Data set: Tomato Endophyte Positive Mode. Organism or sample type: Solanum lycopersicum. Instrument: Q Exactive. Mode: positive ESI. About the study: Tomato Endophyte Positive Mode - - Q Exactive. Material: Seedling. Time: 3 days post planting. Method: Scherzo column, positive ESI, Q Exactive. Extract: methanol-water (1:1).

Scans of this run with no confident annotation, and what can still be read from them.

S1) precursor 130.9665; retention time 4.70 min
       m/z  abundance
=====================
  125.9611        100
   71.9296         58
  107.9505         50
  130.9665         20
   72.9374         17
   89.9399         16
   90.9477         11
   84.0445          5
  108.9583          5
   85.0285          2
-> Likely inorganic or metal-containing ion. (p = 0.80)

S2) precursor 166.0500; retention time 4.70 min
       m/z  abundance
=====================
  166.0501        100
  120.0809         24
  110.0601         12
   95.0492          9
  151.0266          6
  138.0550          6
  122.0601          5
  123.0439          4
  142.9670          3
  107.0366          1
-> Ion C8H8NO3+, likely [M+H]+ of C8H7NO3; structure open. (p = 0.88).
Ranked candidates for C8H7NO3 [M+H]+: Coixol, COc1ccc2nc(O)oc2c1: 46%; 5-methoxy-3H-1,3-benzoxazol-2-one, COc1ccc2oc(=O)[nH]c2c1: 11%; none of these: 43%
Annotated peaks: 166.0501 C8H8NO3+ (precursor); 151.0266 C7H5NO3+•; 138.0550 C7H8NO2+ (CO lost); 123.0439 C7H7O2+ (HNCO lost); 122.0601 C7H8NO+ (CO2 lost); 110.0601 C6H8NO+ (C2O2 lost); 95.0492 C6H7O+ (C2HNO2 lost)

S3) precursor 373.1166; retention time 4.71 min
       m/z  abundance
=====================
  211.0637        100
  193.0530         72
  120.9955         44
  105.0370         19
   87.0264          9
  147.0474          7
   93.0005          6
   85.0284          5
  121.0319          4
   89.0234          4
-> Ion C13H25O10S+, likely [M+H]+ of C13H24O10S; structure open. (p = 0.82).
Annotated peaks: 211.0637 C7H15O5S+ (C6H10O5 lost); 193.0530 C7H13O4S+ (C6H12O6 lost); 147.0474 C6H11O2S+; 121.0319 C4H9O2S+; 120.9955 C3H5O3S+; 105.0370 C4H9OS+; 93.0005 C2H5O2S+; 87.0264 C4H7S+; 85.0284 C4H5O2+

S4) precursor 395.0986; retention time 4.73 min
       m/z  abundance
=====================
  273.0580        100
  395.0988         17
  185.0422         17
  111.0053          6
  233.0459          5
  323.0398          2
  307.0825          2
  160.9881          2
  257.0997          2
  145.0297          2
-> Ion C13H24NaO10S+, likely [M+Na]+ of C13H24O10S; structure open. (p = 0.72).
Annotated peaks: 395.0988 C13H24NaO10S+ (precursor); 273.0580 C9H14NaO8+ (C4H10O2S lost); 233.0459 C7H14NaO5S+ (C6H10O5 lost); 111.0053 C3H4NaO3+

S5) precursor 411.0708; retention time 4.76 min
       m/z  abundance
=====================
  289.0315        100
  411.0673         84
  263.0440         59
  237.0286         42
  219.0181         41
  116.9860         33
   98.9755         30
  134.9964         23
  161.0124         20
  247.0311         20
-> Likely metal adduct ion. (p = 0.56)

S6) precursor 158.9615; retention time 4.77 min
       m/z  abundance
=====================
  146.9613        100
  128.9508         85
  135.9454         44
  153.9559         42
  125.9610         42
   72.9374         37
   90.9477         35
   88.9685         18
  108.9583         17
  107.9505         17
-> Likely inorganic or metal-containing ion. (p = 0.80)

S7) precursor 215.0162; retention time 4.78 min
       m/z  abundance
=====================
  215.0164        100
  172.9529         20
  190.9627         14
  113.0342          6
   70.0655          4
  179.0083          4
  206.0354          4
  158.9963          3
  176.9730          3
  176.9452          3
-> Likely inorganic or metal-containing ion. (p = 0.80)

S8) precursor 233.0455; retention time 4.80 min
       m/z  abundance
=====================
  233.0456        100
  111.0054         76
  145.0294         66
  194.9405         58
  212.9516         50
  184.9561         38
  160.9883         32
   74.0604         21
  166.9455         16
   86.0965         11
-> Low-mass fragments fit 74.0604 C3H8NO+. No confident formula. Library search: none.

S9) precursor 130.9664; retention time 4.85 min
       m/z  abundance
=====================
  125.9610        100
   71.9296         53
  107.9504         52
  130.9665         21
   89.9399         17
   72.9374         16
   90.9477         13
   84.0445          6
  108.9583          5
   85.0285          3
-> Likely inorganic or metal-containing ion. (p = 0.80)

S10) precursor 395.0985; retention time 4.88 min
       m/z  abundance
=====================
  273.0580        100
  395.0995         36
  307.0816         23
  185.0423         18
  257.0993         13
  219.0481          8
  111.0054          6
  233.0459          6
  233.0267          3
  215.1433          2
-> Ion C13H24NaO10S+, likely [M+Na]+ of C13H24O10S; structure open. (p = 0.72).
Annotated peaks: 395.0995 C13H24NaO10S+ (precursor); 307.0816 C10H20NaO7S+ (C3H4O3 lost); 273.0580 C9H14NaO8+ (C4H10O2S lost); 257.0993 C10H18NaO6+ (C3H6O4S lost); 233.0459 C7H14NaO5S+ (C6H10O5 lost); 111.0054 C3H4NaO3+

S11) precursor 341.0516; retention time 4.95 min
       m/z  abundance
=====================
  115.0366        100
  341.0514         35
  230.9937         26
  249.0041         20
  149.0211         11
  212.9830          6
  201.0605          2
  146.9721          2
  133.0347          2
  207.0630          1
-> Likely O=S(=O)(O)CC1OC(OCC(O)CO)C(O)C(O)C1O or a close isomer (C9H18O10S, [M+Na]+). Likely class: Glycerolipids. (p = 0.71).
Ranked candidates for C9H18O10S [M+Na]+: O=S(=O)(O)CC1OC(OCC(O)CO)C(O)C(O)C1O: 71%; O=S(=O)(O)CC1OC(OC(CO)CO)C(O)C(O)C1O: 13%; none of these: 16%
Annotated peaks: 341.0514 C9H18NaO10S+ (precursor); 249.0041 C6H10NaO7S+ (C3H8O3 lost); 115.0366 C3H8NaO3+

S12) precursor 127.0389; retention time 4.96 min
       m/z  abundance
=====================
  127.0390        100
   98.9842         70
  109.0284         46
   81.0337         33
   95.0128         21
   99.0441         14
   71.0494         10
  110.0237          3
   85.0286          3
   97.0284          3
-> Ion formula C6H7O3+; adduct and structure open. (p = 1.00).
Annotated peaks: 127.0390 C6H7O3+ (precursor); 109.0284 C6H5O2+ (H2O lost); 99.0441 C5H7O2+ (CO lost); 95.0128 C5H3O2+ (CH4O lost); 85.0286 C4H5O2+ (C2H2O lost); 81.0337 C5H5O+ (CH2O2 lost); 71.0494 C4H7O+ (C2O2 lost)

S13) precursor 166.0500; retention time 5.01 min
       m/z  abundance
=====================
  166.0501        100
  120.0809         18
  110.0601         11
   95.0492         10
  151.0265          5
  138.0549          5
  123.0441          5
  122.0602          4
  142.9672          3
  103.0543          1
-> Ion C8H8NO3+, likely [M+H]+ of C8H7NO3; structure open. (p = 0.88).
Ranked candidates for C8H7NO3 [M+H]+: Coixol, COc1ccc2nc(O)oc2c1: 46%; 5-methoxy-3H-1,3-benzoxazol-2-one, COc1ccc2oc(=O)[nH]c2c1: 11%; none of these: 43%
Annotated peaks: 166.0501 C8H8NO3+ (precursor); 151.0265 C7H5NO3+•; 138.0549 C7H8NO2+ (CO lost); 123.0441 C7H7O2+ (HNCO lost); 122.0602 C7H8NO+ (CO2 lost); 110.0601 C6H8NO+ (C2O2 lost); 95.0492 C6H7O+ (C2HNO2 lost)

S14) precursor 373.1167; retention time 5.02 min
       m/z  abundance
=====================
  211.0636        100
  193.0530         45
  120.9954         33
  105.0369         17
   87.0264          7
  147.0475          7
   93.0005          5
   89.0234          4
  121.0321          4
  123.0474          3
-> Ion C13H25O10S+, likely [M+H]+ of C13H24O10S; structure open. (p = 0.82).
Annotated peaks: 211.0636 C7H15O5S+ (C6H10O5 lost); 193.0530 C7H13O4S+ (C6H12O6 lost); 147.0475 C6H11O2S+; 120.9954 C3H5O3S+; 105.0369 C4H9OS+; 93.0005 C2H5O2S+; 87.0264 C4H7S+

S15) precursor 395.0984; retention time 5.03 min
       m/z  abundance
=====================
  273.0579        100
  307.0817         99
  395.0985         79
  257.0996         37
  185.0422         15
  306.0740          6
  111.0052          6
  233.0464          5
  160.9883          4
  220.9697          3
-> Ion C13H24NaO10S+, likely [M+Na]+ of C13H24O10S; structure open. (p = 0.71).
Annotated peaks: 395.0985 C13H24NaO10S+ (precursor); 307.0817 C10H20NaO7S+ (C3H4O3 lost); 273.0579 C9H14NaO8+ (C4H10O2S lost); 257.0996 C10H18NaO6+ (C3H6O4S lost); 111.0052 C3H4NaO3+

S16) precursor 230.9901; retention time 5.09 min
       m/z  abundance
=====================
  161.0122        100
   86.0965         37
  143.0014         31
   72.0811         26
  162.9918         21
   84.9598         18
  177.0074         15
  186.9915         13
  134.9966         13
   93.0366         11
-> No confident formula. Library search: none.

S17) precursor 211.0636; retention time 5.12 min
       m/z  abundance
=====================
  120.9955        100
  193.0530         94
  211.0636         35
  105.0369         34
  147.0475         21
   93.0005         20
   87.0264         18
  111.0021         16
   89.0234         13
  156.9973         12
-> Ion C7H15O5S+, likely [M+H]+ of C7H14O5S; structure open. (p = 0.88).
Annotated peaks: 211.0636 C7H15O5S+ (precursor); 193.0530 C7H13O4S+ (H2O lost); 147.0475 C6H11O2S+ (CH2O2 + H2O lost); 120.9955 C3H5O3S+ (C4H10O2 lost); 105.0369 C4H9OS+ (C3H6O4 lost); 93.0005 C2H5O2S+ (C5H10O3 lost); 89.0234 C3H5O3+ (C4H10O2S lost); 87.0264 C4H7S+ (C3H8O5 lost)

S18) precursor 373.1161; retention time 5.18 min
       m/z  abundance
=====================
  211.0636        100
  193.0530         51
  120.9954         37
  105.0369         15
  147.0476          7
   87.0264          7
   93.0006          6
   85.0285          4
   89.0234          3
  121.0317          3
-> Ion C13H25O10S+, likely [M+H]+ of C13H24O10S; structure open. (p = 0.82).
Annotated peaks: 211.0636 C7H15O5S+ (C6H10O5 lost); 193.0530 C7H13O4S+ (C6H12O6 lost); 147.0476 C6H11O2S+; 120.9954 C3H5O3S+; 105.0369 C4H9OS+; 93.0006 C2H5O2S+; 87.0264 C4H7S+; 85.0285 C4H5O2+

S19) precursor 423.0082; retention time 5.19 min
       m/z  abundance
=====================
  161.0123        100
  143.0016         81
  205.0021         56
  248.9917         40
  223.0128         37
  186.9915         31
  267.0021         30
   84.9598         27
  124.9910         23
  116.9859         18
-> Likely metal adduct ion. (p = 0.62)

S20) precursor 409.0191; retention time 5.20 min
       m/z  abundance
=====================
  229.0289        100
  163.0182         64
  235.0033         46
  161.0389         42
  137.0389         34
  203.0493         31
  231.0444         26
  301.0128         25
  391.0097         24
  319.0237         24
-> Likely metal adduct ion. (p = 0.76)

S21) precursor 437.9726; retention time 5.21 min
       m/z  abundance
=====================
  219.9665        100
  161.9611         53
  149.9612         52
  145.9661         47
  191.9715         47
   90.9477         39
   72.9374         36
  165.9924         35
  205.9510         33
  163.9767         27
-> Likely inorganic or metal-containing ion. (p = 0.80)

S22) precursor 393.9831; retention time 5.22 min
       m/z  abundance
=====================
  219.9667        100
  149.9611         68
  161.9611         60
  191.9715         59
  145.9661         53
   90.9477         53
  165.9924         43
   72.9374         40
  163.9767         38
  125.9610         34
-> Likely inorganic or metal-containing ion. (p = 0.80)

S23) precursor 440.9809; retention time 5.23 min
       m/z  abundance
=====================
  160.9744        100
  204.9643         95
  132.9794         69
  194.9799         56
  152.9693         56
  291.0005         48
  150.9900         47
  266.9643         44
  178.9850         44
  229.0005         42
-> Likely inorganic or metal-containing ion. (p = 0.80)

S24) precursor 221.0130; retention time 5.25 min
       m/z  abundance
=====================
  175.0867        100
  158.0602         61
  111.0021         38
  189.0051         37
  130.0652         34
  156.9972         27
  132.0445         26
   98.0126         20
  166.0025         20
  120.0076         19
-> Precursor loses CH2O2 + H2O to 156.9972. No confident formula. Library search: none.

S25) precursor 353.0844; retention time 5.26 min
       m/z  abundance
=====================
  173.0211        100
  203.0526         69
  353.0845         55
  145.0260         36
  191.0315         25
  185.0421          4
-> Ion C14H18NaO9+, likely [M+Na]+ of C14H18O9; structure open. Likely class: Organooxygen compounds. (p = 0.81).
Ranked candidates for C14H18O9 [M+Na]+: O=C(O)C(OC1OC(CO)C(O)C(O)C1O)c1ccc(O)cc1 (in silico): 16%; none of these: 84%
Annotated peaks: 353.0845 C14H18NaO9+ (precursor); 203.0526 C6H12NaO6+ (C8H6O3 lost); 191.0315 C8H8NaO4+ (C6H10O5 lost); 185.0421 C6H10NaO5+ (C8H8O4 lost); 173.0211 C8H6NaO3+ (C6H12O6 lost); 145.0260 C7H6NaO2+

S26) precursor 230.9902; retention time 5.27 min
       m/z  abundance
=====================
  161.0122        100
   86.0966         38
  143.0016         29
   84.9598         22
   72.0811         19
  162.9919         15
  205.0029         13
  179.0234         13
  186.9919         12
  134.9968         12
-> No confident formula. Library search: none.

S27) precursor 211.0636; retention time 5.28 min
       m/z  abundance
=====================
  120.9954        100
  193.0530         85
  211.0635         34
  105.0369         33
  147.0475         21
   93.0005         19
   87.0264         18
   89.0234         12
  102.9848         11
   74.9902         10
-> Ion C7H15O5S+, likely [M+H]+ of C7H14O5S; structure open. (p = 0.90).
Annotated peaks: 211.0635 C7H15O5S+ (precursor); 193.0530 C7H13O4S+ (H2O lost); 147.0475 C6H11O2S+ (CH2O2 + H2O lost); 120.9954 C3H5O3S+ (C4H10O2 lost); 105.0369 C4H9OS+ (C3H6O4 lost); 102.9848 C3H3O2S+ (C4H12O3 lost); 93.0005 C2H5O2S+ (C5H10O3 lost); 89.0234 C3H5O3+ (C4H10O2S lost); 87.0264 C4H7S+ (C3H8O5 lost); 74.9902 C2H3OS+ (C5H12O4 lost)

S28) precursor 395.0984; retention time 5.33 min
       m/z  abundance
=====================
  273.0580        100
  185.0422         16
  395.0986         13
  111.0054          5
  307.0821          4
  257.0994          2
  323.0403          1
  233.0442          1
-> Ion C13H24NaO10S+, likely [M+Na]+ of C13H24O10S; structure open. (p = 0.72).
Annotated peaks: 395.0986 C13H24NaO10S+ (precursor); 273.0580 C9H14NaO8+ (C4H10O2S lost); 111.0054 C3H4NaO3+

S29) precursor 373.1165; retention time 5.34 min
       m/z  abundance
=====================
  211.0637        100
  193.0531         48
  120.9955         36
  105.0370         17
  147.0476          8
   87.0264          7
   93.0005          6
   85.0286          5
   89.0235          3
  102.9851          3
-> Ion C13H25O10S+, likely [M+H]+ of C13H24O10S; structure open. (p = 0.82).
Annotated peaks: 211.0637 C7H15O5S+ (C6H10O5 lost); 193.0531 C7H13O4S+ (C6H12O6 lost); 147.0476 C6H11O2S+; 120.9955 C3H5O3S+; 105.0370 C4H9OS+; 93.0005 C2H5O2S+; 87.0264 C4H7S+; 85.0286 C4H5O2+

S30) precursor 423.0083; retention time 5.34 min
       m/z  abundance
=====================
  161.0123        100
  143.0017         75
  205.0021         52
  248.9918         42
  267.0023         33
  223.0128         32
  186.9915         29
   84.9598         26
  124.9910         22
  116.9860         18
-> Likely metal adduct ion. (p = 0.62)
